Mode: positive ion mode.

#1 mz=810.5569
INTENSE (>30%): 810.5590 [precursor],133.0864 [C6H13O3+],89.0604 [C4H9O2+],71.0864 [C5H11+]
MODERATE (10-30%): 793.5335 [C41H77O14+ (loss of NH3)],291.2323 [C19H31O2+],247.2057 [C17H27O+],177.1127 [C8H17O4+],121.0654 [C8H9O+],87.0448 [C4H7O2+],85.1019 [C6H13+],57.0708 [C4H9+]
FAINT (<10%): 794.5308,353.2195,335.2592 [C21H35O3+],309.1906,221.1387 [C10H21O5+],175.0970 [C8H15O4+],165.0915 [C10H13O2+],149.0966 [C10H13O+],147.0809 [C10H11O+],135.0810 [C9H11O+],131.0706 [C6H11O3+],119.0858,91.9297,91.0549 [C7H7+],90.0638,73.0656 [C4H9O+]
What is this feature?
Tentatively CCCCCCCCCc1ccc(OCCOCCOCCOCCOCCOCCOCCOCCOCCOCCOCCOCCOCCO)cc1 or a related isomer (C41H76O14, [M+NH4]+). Confidence 0.52. Retention 183 s.
Structure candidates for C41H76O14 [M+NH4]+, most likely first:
  CCCCCCCCCc1ccc(OCCOCCOCCOCCOCCOCCOCCOCCOCCOCCOCCOCCOCCO)cc1 (0.23)
  CCCCCCC(C)(C)c1ccc(OCCOCCOCCOCCOCCOCCOCCOCCOCCOCCOCCOCCOCCO)cc1 (0.05)
  CCC(C)CCC(CC)c1ccc(OCCOCCOCCOCCOCCOCCOCCOCCOCCOCCOCCOCCOCCO)cc1 (0.05)
  CCCCCC(C)(CC)c1ccc(OCCOCCOCCOCCOCCOCCOCCOCCOCCOCCOCCOCCOCCO)cc1 (0.03)
  other (0.64)

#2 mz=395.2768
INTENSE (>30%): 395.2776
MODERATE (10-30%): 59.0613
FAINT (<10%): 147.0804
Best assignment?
The ion is C21H40NaO5+. This ion alone may not settle the call. Retention 183 s.

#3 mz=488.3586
INTENSE (>30%): 471.3329 [C26H47O7+ (loss of NH3)],359.2064 [C18H31O7+ (*c1ccc(OCCOCCOCCOCCOCCOCCO)cc1)],133.0864,121.0654 [C8H9O+],89.0605,71.0864 [C5H11+ (*CC(C)(C)C)],59.0613
MODERATE (10-30%): 472.3354,277.2156,233.1912 [C16H25O+ (*CCOc1ccc(C(C)(C)CC(C)(C)C)cc1)],165.0922 [C10H13O2+],147.0814 [C10H11O+],102.1283,88.1128,57.0709 [C4H9+ (*C(C)(C)C)]
FAINT (<10%): 488.3585 [precursor],360.2125,177.1125,163.1121 [C11H15O+],116.0827,93.0707 [C7H9+],91.9332,91.9283,91.0552,87.0447 [C4H7O2+],73.0293 [C3H5O2+]
What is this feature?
[M+NH4]+ of C26H46O7, probably CC(C)(C)CC(C)(C)c1ccc(OCCOCCOCCOCCOCCOCCO)cc1. Confidence 0.77. Retention 184 s.
Structure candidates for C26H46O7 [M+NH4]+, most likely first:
  CC(C)(C)CC(C)(C)c1ccc(OCCOCCOCCOCCOCCOCCO)cc1 (0.77)
  other (0.23)

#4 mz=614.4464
INTENSE (>30%): 227.2010 [C14H27O2+]
MODERATE (10-30%): 184.0739,104.1077,89.0605 [C4H9O2+]
FAINT (<10%): 614.4456 [precursor],597.4210 [C30H61O11+ (loss of NH3)],228.2043,133.0864 [C6H13O3+],86.0972,59.0613,57.0706
Which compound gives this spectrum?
Tentatively CCCCCCCCCCCC(=O)OCCOCCOCCOCCOCCOCCOCCOCCOCCO or a related isomer (C30H60O11, [M+NH4]+). Likely class: Fatty Acyls. A better scan would help confirm this. Confidence 0.52. Retention 184 s.
Structure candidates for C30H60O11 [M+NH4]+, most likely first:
  CCCCCCCCCCCC(=O)OCCOCCOCCOCCOCCOCCOCCOCCOCCO (0.52)
  other (0.48)

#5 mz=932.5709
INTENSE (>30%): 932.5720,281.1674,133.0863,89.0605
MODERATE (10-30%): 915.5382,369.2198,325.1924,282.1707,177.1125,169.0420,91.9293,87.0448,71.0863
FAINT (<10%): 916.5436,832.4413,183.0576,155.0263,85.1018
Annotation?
By mass alone: 89.0605 C4H9O2+, 87.0448 C4H7O2+, 85.1018 C6H13+, 71.0863 C5H11+. Commonly read as 89.0605 (polyethylene glycol unit), though other structures fit. No confident formula. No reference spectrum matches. Retention 185 s.

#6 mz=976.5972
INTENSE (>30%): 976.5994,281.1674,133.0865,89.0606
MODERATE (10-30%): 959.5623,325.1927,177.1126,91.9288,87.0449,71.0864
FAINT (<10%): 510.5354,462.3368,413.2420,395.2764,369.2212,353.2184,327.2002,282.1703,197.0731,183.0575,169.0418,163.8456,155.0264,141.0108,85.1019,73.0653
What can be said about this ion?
By mass alone: 89.0606 C4H9O2+, 87.0449 C4H7O2+, 85.1019 C6H13+, 71.0864 C5H11+. Commonly read as 89.0606 (polyethylene glycol unit), though other structures fit. No confident formula. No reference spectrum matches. Retention 185 s.

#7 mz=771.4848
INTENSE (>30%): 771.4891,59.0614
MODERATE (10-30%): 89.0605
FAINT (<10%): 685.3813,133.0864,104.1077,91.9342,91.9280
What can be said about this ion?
Best ion formula, uncertain: C39H72NaO13+. This ion alone may not settle the call. Retention 186 s.

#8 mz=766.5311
INTENSE (>30%): 766.5322 [precursor],133.0864 [C6H13O3+],89.0605 [C4H9O2+],71.0864 [C5H11+]
MODERATE (10-30%): 749.5063 [C39H73O13+ (loss of NH3)],291.2325 [C19H31O2+],247.2062 [C17H27O+],177.1126 [C8H17O4+],147.0808 [C10H11O+],121.0652 [C8H9O+],87.0449 [C4H7O2+],85.1020 [C6H13+],57.0708 [C4H9+]
FAINT (<10%): 750.5095,335.2582 [C21H35O3+],273.2209,265.1667,221.1395,175.0970 [C8H15O4+],165.0916 [C10H13O2+],163.1122 [C11H15O+],149.0966 [C10H13O+],135.0811 [C9H11O+],131.0706 [C6H11O3+],119.0857,93.0705,91.9335,90.0638
Annotation?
Tentatively CCCCCCCCCc1ccc(OCCOCCOCCOCCOCCOCCOCCOCCOCCOCCOCCOCCO)cc1 or a related isomer (C39H72O13, [M+NH4]+). Confidence 0.52. Retention 186 s.
Structure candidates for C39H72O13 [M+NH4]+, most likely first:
  CCCCCCCCCc1ccc(OCCOCCOCCOCCOCCOCCOCCOCCOCCOCCOCCOCCO)cc1 (0.33)
  CCCCCCC(C)(C)c1ccc(OCCOCCOCCOCCOCCOCCOCCOCCOCCOCCOCCOCCO)cc1 (0.04)
  other (0.63)

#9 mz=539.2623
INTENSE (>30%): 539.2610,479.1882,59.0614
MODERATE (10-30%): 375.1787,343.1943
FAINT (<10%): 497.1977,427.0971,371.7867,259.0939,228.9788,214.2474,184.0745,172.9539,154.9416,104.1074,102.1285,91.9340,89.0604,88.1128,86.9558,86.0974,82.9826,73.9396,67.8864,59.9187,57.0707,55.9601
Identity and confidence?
By mass alone: 104.1074 C5H14NO+, 102.1285 C6H16N+, 89.0604 C4H9O2+, 88.1128 C5H14N+, 86.0974 C5H12N+, 59.0614 C2H7N2+, 57.0707 C4H9+. No confident formula. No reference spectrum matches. Retention 187 s.

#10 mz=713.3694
INTENSE (>30%): 59.0613 [C2H7N2+]
MODERATE (10-30%): 713.3709 [precursor],91.9318
FAINT (<10%): 256.2367,255.2312,102.1283 [C6H16N+],89.0604,88.1130 [C5H14N+]
What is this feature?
Best ion formula, uncertain: C35H59N2O9P2+. This ion alone may not settle the call. Confidence 0.56. Retention 187 s.

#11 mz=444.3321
INTENSE (>30%): 427.3066 [C24H43O6+ (loss of NH3)],315.1812 [C16H27O6+ (loss of C8H19N)],121.0654 [C8H9O+],89.0605,71.0863 [C5H11+],59.0613
MODERATE (10-30%): 428.3090,277.2163,233.1910 [C16H25O+],209.1177 [C12H17O3+],165.0912 [C10H13O2+],133.0865,57.0708 [C4H9+]
FAINT (<10%): 427.2236,371.1646,316.1849,223.0106,166.0944,147.0809 [C10H11O+],111.0448,102.1283,101.0604 [C5H9O2+],99.0810,93.0705 [C7H9+],88.1128,73.0294
Best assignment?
The ion is C24H46NO6+. Confidence 1.00. Retention 187 s.

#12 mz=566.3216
INTENSE (>30%): 566.3231 [precursor],507.2495 [C25H41NaO7P+ (loss of C3H9N)],146.9821 [C2H5NaO4P+],104.1077 [C5H14NO+]
MODERATE (10-30%): 86.0972 [C5H12N+]
FAINT (<10%): 508.2521,383.2573,227.2010 [C14H27O2+],119.0861 [C9H11+],102.1286 [C6H16N+],95.0863,93.0704,91.0551 [C7H7+],81.0707,79.0551,67.0552,60.0817,59.0614
Annotation?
A weak lead: LPC 20:4, C28H50NO7P, [M+Na]+. Confidence 0.55. Retention 188 s.

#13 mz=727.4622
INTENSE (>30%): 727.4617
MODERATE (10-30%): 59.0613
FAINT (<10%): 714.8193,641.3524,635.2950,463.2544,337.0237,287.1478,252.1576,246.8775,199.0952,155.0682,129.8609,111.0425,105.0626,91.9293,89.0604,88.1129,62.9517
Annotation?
The ion is C37H68NaO12+. This ion alone may not settle the call. Retention 188 s.

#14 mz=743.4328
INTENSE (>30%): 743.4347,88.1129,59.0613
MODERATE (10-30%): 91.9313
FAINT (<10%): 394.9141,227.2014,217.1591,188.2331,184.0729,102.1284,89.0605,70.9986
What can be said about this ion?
The ion is C37H68KO12+. This ion alone may not settle the call. Some main peaks are unassigned, so the spectrum may be mixed. Retention 189 s.

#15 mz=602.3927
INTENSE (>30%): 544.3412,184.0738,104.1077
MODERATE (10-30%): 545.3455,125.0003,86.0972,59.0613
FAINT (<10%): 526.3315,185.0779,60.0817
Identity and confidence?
By mass alone: 104.1077 C5H14NO+, 86.0972 C5H12N+, 60.0817 C3H10N+, 59.0613 C2H7N2+. Commonly read as 104.1077 (choline), though other structures fit. No confident formula. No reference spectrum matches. Retention 189 s.

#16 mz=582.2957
INTENSE (>30%): 582.2990 [precursor],523.2223 [C25H41KO7P+ (loss of C3H9N)],104.1077 [C5H14NO+],91.9325,88.1128 [C5H14N+],86.0972 [C5H12N+],59.0613
MODERATE (10-30%): 198.0901,184.0739
FAINT (<10%): 500.2925 [C24H48KNO5P+ (loss of C4H2O2)],372.0974 [C14H24KNO6P+],287.0649,229.2621,139.0160,129.0713 [C10H9+],105.0704 [C8H9+],89.0604,79.0550 [C6H7+],63.0900,56.8917
Identity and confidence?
Best ion formula, uncertain: C28H50KNO7P+. Likely class: Glycerophospholipids. Confidence 0.86. Retention 190 s.

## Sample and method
Sample origin: Homo sapiens
MS platform: Q-Exactive
Preparation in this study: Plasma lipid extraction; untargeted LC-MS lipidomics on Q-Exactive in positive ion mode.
This injection: material: plasma; clinical group: early-stage lung cancer; method: positive mode LC-MS, Q-Exactive
Title: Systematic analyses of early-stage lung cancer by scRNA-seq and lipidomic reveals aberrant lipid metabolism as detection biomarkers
